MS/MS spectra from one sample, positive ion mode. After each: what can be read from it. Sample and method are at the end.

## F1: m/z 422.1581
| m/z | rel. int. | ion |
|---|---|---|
| 201.084 | 4 | C12H10FN2+ |
| 241.102 | 2 |  |
| 242.110 | 8 | C14H13FN3+ |
| 243.114 | 3 |  |
| 254.109 | 3 |  |
| 255.118 | 3 |  |
| 256.125 | 12 | C15H15FN3+ |
| 257.132 | 5 |  |
| 270.142 | 100 | C16H17FN3+ |
| 271.144 | 20 |  |
| 272.148 | 3 |  |
| 282.141 | 6 | C17H17FN3+ |
| 283.152 | 2 |  |
| 284.157 | 26 | C17H19FN3+ |
| 285.159 | 8 |  |
| 300.116 | 3 |  |
| 328.147 | 4 |  |
| 342.162 | 10 |  |
| 343.171 | 6 |  |
| 344.176 | 16 | C19H23FN3O2+ |
| 345.182 | 3 |  |
| 422.157 | 60 | C20H25FN3O4S+ precursor |
ID: Tentatively CC(C)c1nc(N(C)S(C)(=O)=O)nc(-c2ccc(F)cc2)c1C=CC1OCCO1 or a related isomer (C20H24FN3O4S, [M+H]+). Retention time: 8.5 min.

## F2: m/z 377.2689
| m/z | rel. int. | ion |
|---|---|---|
| 107.086 | 21 | C8H11+ |
| 109.101 | 18 | C8H13+ |
| 119.085 | 23 | C9H11+ |
| 121.102 | 19 | C9H13+ |
| 133.101 | 25 | C10H13+ |
| 135.116 | 25 | C10H15+ |
| 145.101 | 14 | C11H13+ |
| 147.117 | 33 | C11H15+ |
| 149.132 | 26 | C11H17+ |
| 159.117 | 14 | C12H15+ |
| 161.132 | 23 | C12H17+ |
| 175.149 | 28 | C13H19+ |
| 187.148 | 22 | C14H19+ |
| 188.109 | 14 |  |
| 201.166 | 14 |  |
| 215.181 | 21 | C16H23+ |
| 247.170 | 16 | C16H23O2+ |
| 275.199 | 15 | C18H27O2+ |
| 321.161 | 30 |  |
| 357.280 | 59 |  |
| 358.283 | 16 |  |
| 377.270 | 100 | C23H37O4+ precursor |
ID: Tentative composition C23H37O4+. Retention time: 8.5 min.

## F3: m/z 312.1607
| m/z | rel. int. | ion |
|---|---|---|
| 103.055 | 15 | C8H7+ |
| 107.087 | 13 | C8H11+ |
| 112.075 | 15 | C6H10NO+ |
| 131.050 | 21 | C9H7O+ |
| 131.083 | 15 |  |
| 141.070 | 92 | C11H9+ |
| 142.069 | 11 |  |
| 142.085 | 11 | C7H12NO2+ |
| 159.041 | 18 |  |
| 169.065 | 100 | C12H9O+ |
| 170.073 | 15 |  |
| 195.116 | 12 | C15H15+ |
| 197.062 | 45 | C13H9O2+ |
| 199.073 | 21 |  |
| 202.105 | 11 |  |
| 209.114 | 11 |  |
| 217.134 | 15 |  |
| 227.069 | 45 | C14H11O3+ |
| 227.150 | 11 |  |
| 235.164 | 11 |  |
| 256.083 | 12 |  |
| 293.212 | 16 |  |
ID: [M+H]+ of C19H21NO3, probably Piperettine, O=C(C=CC=CC=Cc1ccc2c(c1)OCO2)N1CCCCC1. Retention time: 8.6 min.
Chance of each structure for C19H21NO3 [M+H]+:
  Piperettine, O=C(C=CC=CC=Cc1ccc2c(c1)OCO2)N1CCCCC1 70%
  something else 30%

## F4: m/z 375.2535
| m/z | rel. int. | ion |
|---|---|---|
| 95.092 | 6 |  |
| 109.103 | 6 | C8H13+ |
| 119.086 | 8 | C9H11+ |
| 121.102 | 6 | C9H13+ |
| 131.085 | 8 | C10H11+ |
| 133.101 | 8 | C10H13+ |
| 147.118 | 9 | C11H15+ |
| 149.099 | 7 |  |
| 149.134 | 6 | C11H17+ |
| 153.089 | 5 |  |
| 159.118 | 8 | C12H15+ |
| 161.133 | 6 | C12H17+ |
| 175.151 | 6 |  |
| 215.180 | 8 | C16H23+ |
| 227.180 | 5 | C17H23+ |
| 247.162 | 5 |  |
| 315.231 | 13 | C21H31O2+ |
| 319.246 | 6 |  |
| 321.257 | 5 |  |
| 355.263 | 5 |  |
| 357.281 | 15 |  |
| 375.253 | 100 | C23H35O4+ precursor |
ID: Tentative composition C23H35O4+. A better scan would help confirm this. Retention time: 8.7 min.

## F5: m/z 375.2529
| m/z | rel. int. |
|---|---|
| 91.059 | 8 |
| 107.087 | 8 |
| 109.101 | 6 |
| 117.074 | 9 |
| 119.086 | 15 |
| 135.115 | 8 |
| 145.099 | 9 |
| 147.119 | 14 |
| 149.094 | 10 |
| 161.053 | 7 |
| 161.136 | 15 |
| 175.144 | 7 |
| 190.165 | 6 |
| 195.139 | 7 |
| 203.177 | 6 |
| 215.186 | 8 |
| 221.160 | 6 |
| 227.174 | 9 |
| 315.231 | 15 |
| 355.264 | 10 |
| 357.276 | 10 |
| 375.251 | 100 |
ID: Tentative composition C21H36NaO4+. Retention time: 8.7 min.

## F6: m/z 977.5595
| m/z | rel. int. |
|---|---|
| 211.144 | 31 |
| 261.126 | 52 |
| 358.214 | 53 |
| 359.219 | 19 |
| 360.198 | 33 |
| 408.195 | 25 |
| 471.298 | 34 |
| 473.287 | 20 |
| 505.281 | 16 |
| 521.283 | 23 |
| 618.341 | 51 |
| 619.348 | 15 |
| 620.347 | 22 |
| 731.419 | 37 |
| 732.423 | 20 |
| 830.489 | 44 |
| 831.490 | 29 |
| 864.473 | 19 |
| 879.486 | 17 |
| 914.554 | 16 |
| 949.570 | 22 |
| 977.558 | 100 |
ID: Tentatively Cyclolinopeptide E, CCC(C)C1NC(=O)C(Cc2ccccc2)NC(=O)C(C(C)CC)NC(=O)C2CCCN2C(=O)C(Cc2ccccc2)NC(=O)C(C(C)C)NC(=O)C(C(C)CC)NC(=O)C(CC[S+](C)[O-])NC1=O or a related isomer (C51H76N8O9S, [M+H]+). Class: Carboxylic acids and derivatives. Retention time: 8.8 min.
Chance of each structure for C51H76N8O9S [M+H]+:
  CCC(C)C1N=C(O)C(Cc2ccccc2)N=C(O)C(CC(C)C)N=C(O)C2CCCN2C(=O)C(Cc2ccccc2)N=C(O)C(C(C)C)N=C(O)C(CC(C)C)N=C(O)C(CC[S+](C)[O-])N=C1O 30%
  Cyclolinopeptide E, CCC(C)C1NC(=O)C(Cc2ccccc2)NC(=O)C(C(C)CC)NC(=O)C2CCCN2C(=O)C(Cc2ccccc2)NC(=O)C(C(C)C)NC(=O)C(C(C)CC)NC(=O)C(CC[S+](C)[O-])NC1=O 10%
  something else 60%

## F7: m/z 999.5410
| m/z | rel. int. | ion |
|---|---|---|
| 129.096 | 2 |  |
| 136.073 | 2 |  |
| 141.051 | 2 |  |
| 155.073 | 4 |  |
| 159.077 | 3 |  |
| 180.107 | 2 |  |
| 476.264 | 5 |  |
| 508.248 | 5 |  |
| 508.757 | 2 |  |
| 509.278 | 3 |  |
| 837.484 | 3 | C45H66N8NaO4S+ |
| 865.465 | 3 |  |
| 866.470 | 2 |  |
| 880.483 | 3 |  |
| 908.512 | 3 |  |
| 935.540 | 69 |  |
| 935.670 | 2 |  |
| 936.547 | 42 |  |
| 936.661 | 4 |  |
| 937.550 | 17 |  |
| 938.562 | 3 |  |
| 999.539 | 100 | C51H76N8NaO9S+ precursor |
ID: Tentatively Cyclolinopeptide E, CCC(C)C1NC(=O)C(Cc2ccccc2)NC(=O)C(C(C)CC)NC(=O)C2CCCN2C(=O)C(Cc2ccccc2)NC(=O)C(C(C)C)NC(=O)C(C(C)CC)NC(=O)C(CC[S+](C)[O-])NC1=O or a related isomer (C51H76N8O9S, [M+Na]+). Retention time: 8.8 min.
Chance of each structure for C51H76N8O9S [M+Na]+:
  CCC(C)C1N=C(O)C(Cc2ccccc2)N=C(O)C(CC(C)C)N=C(O)C2CCCN2C(=O)C(Cc2ccccc2)N=C(O)C(C(C)C)N=C(O)C(CC(C)C)N=C(O)C(CC[S+](C)[O-])N=C1O 30%
  Cyclolinopeptide E, CCC(C)C1NC(=O)C(Cc2ccccc2)NC(=O)C(C(C)CC)NC(=O)C2CCCN2C(=O)C(Cc2ccccc2)NC(=O)C(C(C)C)NC(=O)C(C(C)CC)NC(=O)C(CC[S+](C)[O-])NC1=O 10%
  something else 60%

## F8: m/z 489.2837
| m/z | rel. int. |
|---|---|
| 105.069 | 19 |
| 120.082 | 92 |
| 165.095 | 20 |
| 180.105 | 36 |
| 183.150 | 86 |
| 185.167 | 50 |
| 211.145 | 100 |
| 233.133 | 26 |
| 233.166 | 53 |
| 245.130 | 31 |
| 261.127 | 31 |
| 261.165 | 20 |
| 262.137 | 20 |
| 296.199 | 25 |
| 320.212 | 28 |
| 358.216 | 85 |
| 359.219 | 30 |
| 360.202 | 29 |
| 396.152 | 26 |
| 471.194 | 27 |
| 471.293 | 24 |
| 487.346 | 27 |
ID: Low-mass fragments fit 120.082 C8H10N+. Possible markers: 120.082 (phenylalanine immonium). Tentative formulas, best first: C23H41N2O9+ (75% of fragment height). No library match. Retention time: 8.8 min.

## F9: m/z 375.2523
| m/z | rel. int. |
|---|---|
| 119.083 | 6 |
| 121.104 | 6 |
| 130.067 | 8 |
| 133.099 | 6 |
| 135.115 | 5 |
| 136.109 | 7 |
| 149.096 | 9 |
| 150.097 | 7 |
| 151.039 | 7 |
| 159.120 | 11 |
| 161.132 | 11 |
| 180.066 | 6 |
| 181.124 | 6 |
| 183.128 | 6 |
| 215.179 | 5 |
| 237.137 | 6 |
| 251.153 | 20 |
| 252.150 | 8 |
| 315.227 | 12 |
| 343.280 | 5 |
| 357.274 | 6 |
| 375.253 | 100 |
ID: Tentative composition C23H35O4+. A better scan would help confirm this. Retention time: 8.8 min.

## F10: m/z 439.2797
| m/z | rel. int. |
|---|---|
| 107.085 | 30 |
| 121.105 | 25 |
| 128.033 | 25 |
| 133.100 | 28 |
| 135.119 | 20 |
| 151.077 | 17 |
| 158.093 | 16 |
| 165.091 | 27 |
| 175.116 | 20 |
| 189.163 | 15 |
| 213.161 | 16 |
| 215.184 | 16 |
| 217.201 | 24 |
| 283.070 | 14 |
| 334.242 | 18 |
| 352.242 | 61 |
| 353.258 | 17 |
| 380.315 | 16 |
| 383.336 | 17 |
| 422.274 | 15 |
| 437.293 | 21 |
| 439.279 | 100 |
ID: Tentative composition C21H40N2NaO6+. This ion alone may not settle the call. Retention time: 8.9 min.

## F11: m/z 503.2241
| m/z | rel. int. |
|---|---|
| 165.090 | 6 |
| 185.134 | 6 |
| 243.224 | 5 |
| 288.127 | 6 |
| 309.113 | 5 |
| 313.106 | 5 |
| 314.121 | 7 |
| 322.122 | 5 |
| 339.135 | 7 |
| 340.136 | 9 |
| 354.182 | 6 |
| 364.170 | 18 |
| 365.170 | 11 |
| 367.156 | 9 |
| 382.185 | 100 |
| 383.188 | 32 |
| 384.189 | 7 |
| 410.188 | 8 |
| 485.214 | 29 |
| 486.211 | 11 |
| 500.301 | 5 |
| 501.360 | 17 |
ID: Mass differences fit H2O to 485.214. Tentative formulas, best first: C26H35N2O6S+ (86% of fragment height). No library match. Retention time: 9.0 min.

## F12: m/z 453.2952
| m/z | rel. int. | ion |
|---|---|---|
| 108.000 | 9 |  |
| 109.102 | 8 | C8H13+ |
| 110.076 | 7 |  |
| 135.080 | 14 |  |
| 135.119 | 7 |  |
| 145.100 | 10 |  |
| 155.071 | 8 | C8H11O3+ |
| 161.094 | 7 |  |
| 163.105 | 11 |  |
| 180.104 | 7 | C10H14NO2+ |
| 203.179 | 9 |  |
| 225.158 | 10 | C10H22N2NaO2+ |
| 265.131 | 7 |  |
| 301.222 | 10 |  |
| 321.222 | 8 |  |
| 324.173 | 8 |  |
| 366.264 | 31 |  |
| 367.262 | 9 | C20H35N2O4+ |
| 397.296 | 8 | C21H42NaO5+ |
| 435.290 | 19 |  |
| 436.298 | 11 |  |
| 453.295 | 100 | C22H42N2NaO6+ precursor |
ID: Tentatively N-3-hydroxy-13-methyl-hexadecanoyl glycyl-serine, CC(C)CCCCCCCCCCCC(O)CC(=O)NCC(=O)NC(CO)C(=O)O or a related isomer (C22H42N2O6, [M+Na]+). Class: Carboxylic acids and derivatives. This ion alone may not settle the call. Retention time: 9.3 min.

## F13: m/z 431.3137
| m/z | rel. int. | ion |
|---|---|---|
| 106.050 | 38 | C3H8NO3+ |
| 107.087 | 7 | C8H11+ |
| 111.116 | 8 | C8H15+ |
| 116.035 | 22 | C4H6NO3+ |
| 121.101 | 8 | C9H13+ |
| 123.115 | 6 |  |
| 135.118 | 9 | C10H15+ |
| 137.060 | 6 | C8H9O2+ |
| 145.061 | 100 | C5H9N2O3+ |
| 146.062 | 9 |  |
| 149.133 | 12 | C11H17+ |
| 163.072 | 25 | C5H11N2O4+ |
| 177.089 | 6 |  |
| 224.202 | 6 | C14H26NO+ |
| 233.225 | 16 | C17H29+ |
| 251.238 | 21 | C17H31O+ |
| 280.264 | 36 | C18H34NO+ |
| 281.268 | 9 |  |
| 298.273 | 12 | C18H36NO2+ |
| 326.268 | 13 | C19H36NO3+ |
| 395.292 | 15 | C22H39N2O4+ |
| 413.298 | 9 | C22H41N2O5+ |
ID: Tentatively N-3-hydroxy-13-methyl-hexadecanoyl glycyl-serine, CC(C)CCCCCCCCCCCC(O)CC(=O)NCC(=O)NC(CO)C(=O)O or a related isomer (C22H42N2O6, [M+H]+). Class: Carboxylic acids and derivatives. Retention time: 9.3 min.
Chance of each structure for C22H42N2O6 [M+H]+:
  N-3-hydroxy-13-methyl-hexadecanoyl glycyl-serine, CC(C)CCCCCCCCCCCC(O)CC(=O)NCC(=O)NC(CO)C(=O)O 64%
  CCCCCCCCCCCCCCC(O)CC(=O)NCC(=O)NC(CO)C(=O)O (in silico) 4%
  something else 32%

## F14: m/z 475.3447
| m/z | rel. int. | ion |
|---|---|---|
| 109.099 | 13 |  |
| 137.099 | 9 |  |
| 149.098 | 17 |  |
| 149.128 | 10 |  |
| 165.091 | 100 | C10H13O2+ |
| 169.098 | 12 |  |
| 173.133 | 14 | C13H17+ |
| 186.128 | 8 |  |
| 189.129 | 8 | C13H17O+ |
| 191.109 | 11 | C12H15O2+ |
| 193.124 | 8 | C12H17O2+ |
| 201.126 | 11 | C14H17O+ |
| 203.108 | 26 | C13H15O2+ |
| 205.122 | 23 | C13H17O2+ |
| 235.152 | 8 |  |
| 243.178 | 11 |  |
| 337.221 | 9 |  |
| 411.329 | 16 | C28H43O2+ |
| 439.322 | 16 | C29H43O3+ |
| 459.325 | 9 |  |
| 473.290 | 10 |  |
| 473.366 | 9 |  |
ID: Tentative composition C29H47O5+. Retention time: 9.3 min.

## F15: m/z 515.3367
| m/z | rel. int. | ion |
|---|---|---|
| 119.084 | 4 |  |
| 138.101 | 4 |  |
| 151.069 | 4 |  |
| 155.112 | 4 |  |
| 180.103 | 3 |  |
| 211.139 | 3 |  |
| 275.133 | 3 |  |
| 301.195 | 3 |  |
| 316.146 | 4 |  |
| 317.218 | 4 |  |
| 319.222 | 6 |  |
| 336.660 | 4 |  |
| 360.207 | 3 |  |
| 361.206 | 3 |  |
| 397.188 | 4 |  |
| 400.196 | 3 |  |
| 448.254 | 3 |  |
| 497.328 | 55 | C29H46NaO5+ |
| 498.322 | 10 |  |
| 499.327 | 5 |  |
| 513.331 | 4 |  |
| 515.336 | 100 |  |
ID: Tentative composition C29H48NaO6+. A better scan would help confirm this. Retention time: 9.4 min.

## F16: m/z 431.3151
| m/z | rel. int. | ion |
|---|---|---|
| 107.085 | 19 | C8H11+ |
| 109.100 | 19 |  |
| 133.100 | 33 |  |
| 145.098 | 24 |  |
| 157.102 | 35 | C12H13+ |
| 159.117 | 21 | C12H15+ |
| 161.130 | 26 |  |
| 171.115 | 17 |  |
| 173.132 | 19 | C13H17+ |
| 175.112 | 21 | C12H15O+ |
| 197.132 | 18 | C15H17+ |
| 211.149 | 19 | C16H19+ |
| 253.195 | 72 | C19H25+ |
| 255.210 | 30 | C19H27+ |
| 271.204 | 100 | C19H27O+ |
| 272.210 | 21 |  |
| 273.221 | 26 | C19H29O+ |
| 274.225 | 17 |  |
| 355.264 | 22 | C24H35O2+ |
| 397.309 | 44 |  |
| 413.307 | 26 | C27H41O3+ |
| 415.318 | 20 |  |
ID: Tentative composition C27H43O4+. Retention time: 9.5 min.

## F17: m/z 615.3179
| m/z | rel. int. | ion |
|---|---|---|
| 148.072 | 27 | C4H10N3O3+ |
| 149.074 | 4 |  |
| 180.101 | 8 | C8H15NNaO2+ |
| 202.084 | 88 |  |
| 203.085 | 10 |  |
| 279.145 | 6 |  |
| 301.157 | 8 |  |
| 311.137 | 12 |  |
| 312.141 | 5 |  |
| 315.168 | 100 |  |
| 316.169 | 23 |  |
| 317.208 | 58 |  |
| 318.212 | 20 |  |
| 319.213 | 10 |  |
| 320.239 | 4 |  |
| 321.239 | 4 |  |
| 323.139 | 4 |  |
| 327.168 | 48 |  |
| 328.170 | 10 |  |
| 345.114 | 4 |  |
| 363.110 | 4 |  |
| 615.316 | 18 | C33H44N4NaO6+ precursor |
ID: Likely formula C33H44N4O6 ([M+Na]+, ion C33H44N4NaO6+). Class: Tetrapyrroles and derivatives. This ion alone may not settle the call. Retention time: 9.6 min.

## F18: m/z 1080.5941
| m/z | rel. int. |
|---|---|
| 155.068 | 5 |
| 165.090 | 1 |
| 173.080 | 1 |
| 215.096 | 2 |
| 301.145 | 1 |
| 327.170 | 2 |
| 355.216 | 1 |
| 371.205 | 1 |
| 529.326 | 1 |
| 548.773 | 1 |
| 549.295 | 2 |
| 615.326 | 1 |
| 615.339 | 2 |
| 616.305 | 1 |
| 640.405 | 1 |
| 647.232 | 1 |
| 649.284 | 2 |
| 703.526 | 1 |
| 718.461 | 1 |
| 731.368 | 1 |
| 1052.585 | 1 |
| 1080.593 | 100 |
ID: Likely formula C56H83N9O9S ([M+Na]+, ion C56H83N9NaO9S+). Class: Carboxylic acids and derivatives. This ion alone may not settle the call. Retention time: 9.8 min.

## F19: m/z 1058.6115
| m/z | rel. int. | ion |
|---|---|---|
| 120.078 | 10 | C3H10N3O2+ |
| 245.133 | 14 |  |
| 342.182 | 19 |  |
| 343.190 | 12 |  |
| 392.191 | 10 |  |
| 455.265 | 9 |  |
| 489.247 | 41 |  |
| 560.316 | 11 |  |
| 561.325 | 12 |  |
| 588.317 | 55 |  |
| 589.328 | 20 |  |
| 604.349 | 13 |  |
| 605.347 | 12 |  |
| 673.414 | 12 |  |
| 701.402 | 42 |  |
| 702.396 | 24 |  |
| 832.444 | 40 |  |
| 833.445 | 22 |  |
| 945.523 | 59 |  |
| 946.524 | 32 |  |
| 947.530 | 12 |  |
| 1058.617 | 100 | C56H84N9O9S+ precursor |
ID: Likely formula C56H83N9O9S ([M+H]+, ion C56H84N9O9S+). Class: Carboxylic acids and derivatives. Retention time: 9.9 min.
Chance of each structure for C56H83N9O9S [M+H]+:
  Cyclolinopeptide B, CCC(C)C1NC(=O)C(C(C)C)NC(=O)C(Cc2ccccc2)NC(=O)C(Cc2ccccc2)NC(=O)C2CCCN2C(=O)C2CCCN2C(=O)C(C(C)CC)NC(=O)C(CC(C)C)NC(=O)C(CCSC)NC1=O 47%
  CCC(C)C1NC(=O)C(CCSC)NC(=O)C(C(C)CC)NC(=O)C(C(C)C)NC(=O)C(Cc2ccccc2)NC(=O)C(Cc2ccccc2)NC(=O)C2CCCN2C(=O)C2CCCN2C(=O)C(C(C)CC)NC1=O 13%
  something else 40%

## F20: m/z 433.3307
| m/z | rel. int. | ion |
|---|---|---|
| 107.085 | 11 | C8H11+ |
| 123.115 | 8 |  |
| 131.087 | 9 | C10H11+ |
| 133.101 | 14 | C10H13+ |
| 143.090 | 9 |  |
| 147.115 | 15 |  |
| 149.100 | 12 |  |
| 159.118 | 10 | C12H15+ |
| 161.133 | 22 | C12H17+ |
| 173.131 | 18 | C13H17+ |
| 191.105 | 8 |  |
| 253.193 | 27 |  |
| 255.209 | 46 | C19H27+ |
| 256.213 | 11 |  |
| 271.205 | 35 | C19H27O+ |
| 273.220 | 100 | C19H29O+ |
| 274.224 | 36 |  |
| 275.224 | 10 |  |
| 335.217 | 9 |  |
| 389.217 | 9 |  |
| 415.318 | 11 |  |
| 431.279 | 8 |  |
ID: Likely formula C27H44O4 ([M+H]+, ion C27H45O4+). Retention time: 9.9 min.

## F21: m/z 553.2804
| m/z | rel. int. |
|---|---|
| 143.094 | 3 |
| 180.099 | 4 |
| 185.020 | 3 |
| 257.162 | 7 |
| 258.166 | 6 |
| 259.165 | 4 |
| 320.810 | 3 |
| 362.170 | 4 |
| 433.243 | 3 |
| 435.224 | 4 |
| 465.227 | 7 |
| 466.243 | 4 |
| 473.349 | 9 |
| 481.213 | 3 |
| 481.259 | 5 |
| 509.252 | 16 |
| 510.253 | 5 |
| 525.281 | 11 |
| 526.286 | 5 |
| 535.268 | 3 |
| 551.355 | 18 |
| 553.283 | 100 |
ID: Mass differences fit H2O to 535.268, CO to 525.281. Formula: undetermined. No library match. Retention time: 10.2 min.

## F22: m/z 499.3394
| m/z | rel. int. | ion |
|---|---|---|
| 102.066 | 1 |  |
| 121.069 | 1 |  |
| 133.082 | 1 |  |
| 165.087 | 1 |  |
| 187.073 | 3 | C10H12NaO2+ |
| 188.076 | 2 |  |
| 219.146 | 1 |  |
| 277.140 | 1 |  |
| 317.244 | 4 | C19H34NaO2+ |
| 318.256 | 1 |  |
| 335.255 | 25 | C19H36NaO3+ |
| 336.258 | 8 |  |
| 351.372 | 1 |  |
| 480.319 | 3 |  |
| 480.432 | 1 |  |
| 481.265 | 1 |  |
| 481.328 | 29 | C29H46NaO4+ |
| 482.328 | 9 |  |
| 483.328 | 3 |  |
| 496.515 | 1 |  |
| 497.317 | 1 |  |
| 499.338 | 100 | C29H48NaO5+ precursor |
ID: Likely formula C29H48O5 ([M+Na]+, ion C29H48NaO5+). Class: Prenol lipids. A better scan would help confirm this. Retention time: 10.4 min.
Chance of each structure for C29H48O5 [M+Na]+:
  CC1=C(C)C(=O)C(CCC(C)(O)CCCC(C)CCCC(C)CCCC(C)C(=O)O)=C(C)C1=O 18%
  Cc1c(C)c2c(c(C)c1O)CCC(C)(CCCC(C)CCCC(C)(O)CCCC(C)C(=O)O)O2 (in silico) 13%
  something else 69%

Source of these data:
Listed for the study as a whole: Homo sapiens, Rattus norvegicus
MS platform: maXis
Preparation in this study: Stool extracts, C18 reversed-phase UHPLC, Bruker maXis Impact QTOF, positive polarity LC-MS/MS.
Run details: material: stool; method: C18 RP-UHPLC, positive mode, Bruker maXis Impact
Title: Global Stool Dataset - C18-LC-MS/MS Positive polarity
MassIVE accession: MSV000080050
